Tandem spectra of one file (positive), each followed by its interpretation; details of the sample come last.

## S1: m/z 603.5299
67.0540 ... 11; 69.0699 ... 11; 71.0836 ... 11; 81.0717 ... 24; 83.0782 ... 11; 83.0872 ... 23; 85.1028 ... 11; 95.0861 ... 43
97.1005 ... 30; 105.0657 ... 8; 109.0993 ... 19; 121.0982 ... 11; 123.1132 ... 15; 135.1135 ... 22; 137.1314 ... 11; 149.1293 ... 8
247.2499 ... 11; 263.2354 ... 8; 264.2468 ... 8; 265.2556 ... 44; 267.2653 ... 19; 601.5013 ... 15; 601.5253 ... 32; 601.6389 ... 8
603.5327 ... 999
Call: Composition C39H71O4+; not identified further.
Fragment ions: 67.0540 C5H7+ | 69.0699 C5H9+ | 71.0836 C5H11+ | 81.0717 C6H9+ | 83.0872 C6H11+ | 85.1028 C6H13+ | 95.0861 C7H11+ | 97.1005 C7H13+ | 109.0993 C8H13+ | 137.1314 C10H17+ | 263.2354 C18H31O+ | 267.2653 C18H35O+

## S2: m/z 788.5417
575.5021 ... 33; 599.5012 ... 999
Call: Tentative composition C42H79NO10P+.

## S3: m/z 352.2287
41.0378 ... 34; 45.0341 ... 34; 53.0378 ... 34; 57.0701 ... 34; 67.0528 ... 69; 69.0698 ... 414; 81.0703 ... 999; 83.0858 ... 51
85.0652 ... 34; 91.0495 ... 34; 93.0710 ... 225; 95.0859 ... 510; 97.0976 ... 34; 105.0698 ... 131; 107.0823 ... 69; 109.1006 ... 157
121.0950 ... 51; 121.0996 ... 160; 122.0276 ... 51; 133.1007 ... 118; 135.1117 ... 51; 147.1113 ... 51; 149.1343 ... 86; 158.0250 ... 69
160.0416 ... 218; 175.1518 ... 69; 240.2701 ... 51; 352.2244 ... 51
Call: Ion C18H35NNaO2S+, likely [M+Na]+ of C18H35NO2S; structure open. Likely class: Carboxylic acids and derivatives. This ion alone may not settle the call.
Fragment ions: 69.0698 C5H9+ | 81.0703 C6H9+ | 83.0858 C6H11+ | 93.0710 C7H9+ | 95.0859 C7H11+ | 105.0698 C8H9+ | 109.1006 C8H13+ | 122.0276 C3H8NO2S+ | 133.1007 C10H13+ | 175.1518 C10H23S+ | 240.2701 C16H34N+ | 352.2244 precursor
